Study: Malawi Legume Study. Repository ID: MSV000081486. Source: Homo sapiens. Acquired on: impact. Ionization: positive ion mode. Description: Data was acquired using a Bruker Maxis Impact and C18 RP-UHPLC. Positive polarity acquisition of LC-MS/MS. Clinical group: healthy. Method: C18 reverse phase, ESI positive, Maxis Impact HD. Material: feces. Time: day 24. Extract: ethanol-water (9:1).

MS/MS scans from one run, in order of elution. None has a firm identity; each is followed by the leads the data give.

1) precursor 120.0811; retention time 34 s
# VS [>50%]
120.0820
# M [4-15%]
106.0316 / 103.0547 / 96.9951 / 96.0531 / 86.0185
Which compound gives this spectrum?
Ion formula C8H10N+; adduct and structure open. A better scan would help confirm this.

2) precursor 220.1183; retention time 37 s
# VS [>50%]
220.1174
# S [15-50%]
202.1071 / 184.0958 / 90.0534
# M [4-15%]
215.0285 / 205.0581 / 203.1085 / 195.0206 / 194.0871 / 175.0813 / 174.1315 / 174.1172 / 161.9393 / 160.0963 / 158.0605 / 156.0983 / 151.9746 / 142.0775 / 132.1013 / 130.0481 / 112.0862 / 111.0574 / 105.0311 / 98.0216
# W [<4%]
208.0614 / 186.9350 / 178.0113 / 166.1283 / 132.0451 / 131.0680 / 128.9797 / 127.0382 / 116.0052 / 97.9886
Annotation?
[M+H]+ of C9H17NO5; best candidate, uncertain: pantothenic acid, CC(C)(CO)C(O)C(=O)NCCC(=O)O. (p = 0.58).
Possible structures for C9H17NO5 [M+H]+ (probability): pantothenic acid, CC(C)(CO)C(O)C(=O)NCCC(=O)O: 58%; other: 42%
Peak assignments: m/z 90.0534 C3H8NO2+; m/z 97.9886 C3NO3+; m/z 127.0382 C6H7O3+ (loss of C3H11NO2); m/z 132.0451 C8H6NO+ (loss of CH12O4); m/z 132.1013 C6H14NO2+ (loss of C3H4O3); m/z 160.0963 C7H14NO3+ (loss of C2H4O2); m/z 184.0958 C9H14NO3+ (loss of 2 H2O); m/z 202.1071 C9H16NO4+ (loss of H2O); m/z 220.1174 precursor

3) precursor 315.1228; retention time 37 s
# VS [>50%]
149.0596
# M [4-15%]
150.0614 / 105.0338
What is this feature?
[M+H]+ of C18H18O5, probably Diethylene glycol dibenzoate, O=C(OCCOCCOC(=O)c1ccccc1)c1ccccc1. A better scan would help confirm this. (p = 0.87).
Possible structures for C18H18O5 [M+H]+ (probability): Diethylene glycol dibenzoate, O=C(OCCOCCOC(=O)c1ccccc1)c1ccccc1: 87%; other: 13%
Peak assignments: m/z 105.0338 C7H5O+ benzoyl; m/z 149.0596 C9H9O2+ (piece *CCOC(=O)c1ccccc1)

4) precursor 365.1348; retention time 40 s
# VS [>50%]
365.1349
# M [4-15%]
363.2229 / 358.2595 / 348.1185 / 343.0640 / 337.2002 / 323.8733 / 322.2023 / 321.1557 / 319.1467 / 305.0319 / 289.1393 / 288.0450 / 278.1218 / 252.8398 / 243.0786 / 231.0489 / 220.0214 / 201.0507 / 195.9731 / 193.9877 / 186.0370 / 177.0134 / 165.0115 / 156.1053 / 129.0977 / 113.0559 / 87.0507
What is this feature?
Ion formula probably C20H22NaO5+. This ion alone may not settle the call.

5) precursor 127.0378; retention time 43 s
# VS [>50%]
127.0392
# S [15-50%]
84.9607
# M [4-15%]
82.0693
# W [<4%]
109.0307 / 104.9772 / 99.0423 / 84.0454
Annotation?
Likely inorganic or metal-containing ion. A better scan would help confirm this. (p = 0.61)

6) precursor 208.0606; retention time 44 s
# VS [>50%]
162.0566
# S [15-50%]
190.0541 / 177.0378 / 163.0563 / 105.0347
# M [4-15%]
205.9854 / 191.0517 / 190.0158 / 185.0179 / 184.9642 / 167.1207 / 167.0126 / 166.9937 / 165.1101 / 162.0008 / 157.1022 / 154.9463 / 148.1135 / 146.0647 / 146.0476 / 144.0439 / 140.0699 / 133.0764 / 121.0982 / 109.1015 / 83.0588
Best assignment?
Ion formula probably C10H10NO4+.

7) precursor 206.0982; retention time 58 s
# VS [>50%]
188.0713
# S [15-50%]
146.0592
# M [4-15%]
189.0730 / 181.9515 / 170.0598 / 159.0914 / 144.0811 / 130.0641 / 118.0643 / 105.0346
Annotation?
Ion formula probably C15H12N+. Possibly formed in the source. Much of the strong signal is not assigned to this ion.

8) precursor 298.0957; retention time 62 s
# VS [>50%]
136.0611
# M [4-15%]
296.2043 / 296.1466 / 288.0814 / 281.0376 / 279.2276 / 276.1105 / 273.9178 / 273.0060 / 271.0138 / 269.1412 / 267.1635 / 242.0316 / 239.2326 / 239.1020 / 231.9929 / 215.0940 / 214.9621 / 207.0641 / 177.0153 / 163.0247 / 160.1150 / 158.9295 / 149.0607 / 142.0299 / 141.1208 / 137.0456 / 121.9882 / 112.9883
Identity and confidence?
[M+H]+ of C11H15N5O3S; best candidate, uncertain: 5'-methylthioadenosine, CSCC1OC(n2cnc3c(N)ncnc32)C(O)C1O. A better scan would help confirm this. (p = 0.68).
Possible structures for C11H15N5O3S [M+H]+ (probability): 5'-methylthioadenosine, CSCC1OC(n2cnc3c(N)ncnc32)C(O)C1O: 68%; other: 32%
Peak assignments: m/z 136.0611 C5H6N5+; m/z 137.0456 C5H5N4O+; m/z 215.0940 C11H11N4O+ (loss of H5NO2S)

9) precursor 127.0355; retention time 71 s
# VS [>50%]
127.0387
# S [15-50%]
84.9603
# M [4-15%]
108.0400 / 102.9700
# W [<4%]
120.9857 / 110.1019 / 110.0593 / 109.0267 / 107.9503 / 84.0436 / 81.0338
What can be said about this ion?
Likely inorganic or metal-containing ion. A better scan would help confirm this. (p = 0.67)

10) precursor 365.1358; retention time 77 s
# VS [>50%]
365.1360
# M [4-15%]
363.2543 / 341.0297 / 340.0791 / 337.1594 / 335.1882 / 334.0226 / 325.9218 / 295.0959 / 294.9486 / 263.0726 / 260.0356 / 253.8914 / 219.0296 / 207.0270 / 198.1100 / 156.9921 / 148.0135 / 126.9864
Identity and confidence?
Ion formula probably C20H22NaO5+. This ion alone may not settle the call.

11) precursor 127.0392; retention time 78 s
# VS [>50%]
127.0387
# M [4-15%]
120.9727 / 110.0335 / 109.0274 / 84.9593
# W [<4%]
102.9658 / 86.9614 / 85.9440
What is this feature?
Ion formula probably C6H7O3+.

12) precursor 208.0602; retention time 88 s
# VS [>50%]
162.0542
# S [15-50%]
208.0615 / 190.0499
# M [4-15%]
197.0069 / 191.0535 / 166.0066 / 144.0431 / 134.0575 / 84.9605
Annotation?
Likely formula C10H9NO4 ([M+H]+, ion C10H10NO4+). A better scan would help confirm this. (p = 0.87).
Peak assignments: m/z 144.0431 C9H6NO+ (loss of CH2O2 + H2O); m/z 162.0542 C9H8NO2+ (loss of CH2O2); m/z 190.0499 C10H8NO3+ (loss of H2O); m/z 208.0615 precursor

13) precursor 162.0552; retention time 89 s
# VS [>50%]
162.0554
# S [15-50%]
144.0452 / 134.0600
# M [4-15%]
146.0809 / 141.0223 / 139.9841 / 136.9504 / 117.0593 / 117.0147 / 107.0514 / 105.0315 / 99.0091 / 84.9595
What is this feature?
Ion formula C9H8NO2+; adduct and structure open. Possibly formed in the source.

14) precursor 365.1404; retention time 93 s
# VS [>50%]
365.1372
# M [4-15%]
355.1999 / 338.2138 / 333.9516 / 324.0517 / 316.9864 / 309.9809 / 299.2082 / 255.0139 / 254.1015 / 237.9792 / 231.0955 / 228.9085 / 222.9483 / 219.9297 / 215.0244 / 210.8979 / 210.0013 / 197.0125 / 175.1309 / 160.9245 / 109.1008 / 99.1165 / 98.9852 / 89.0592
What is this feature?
Ion formula C20H22NaO5+; adduct and structure open. This ion alone may not settle the call.

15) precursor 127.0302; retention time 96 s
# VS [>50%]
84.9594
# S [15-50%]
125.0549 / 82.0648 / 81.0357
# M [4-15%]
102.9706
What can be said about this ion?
Likely inorganic or metal-containing ion. A better scan would help confirm this. (p = 0.66)

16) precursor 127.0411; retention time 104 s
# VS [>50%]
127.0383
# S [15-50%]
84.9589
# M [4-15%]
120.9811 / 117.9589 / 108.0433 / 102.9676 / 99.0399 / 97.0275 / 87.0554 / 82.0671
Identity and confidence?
Ion formula probably C6H7O3+. A better scan would help confirm this.
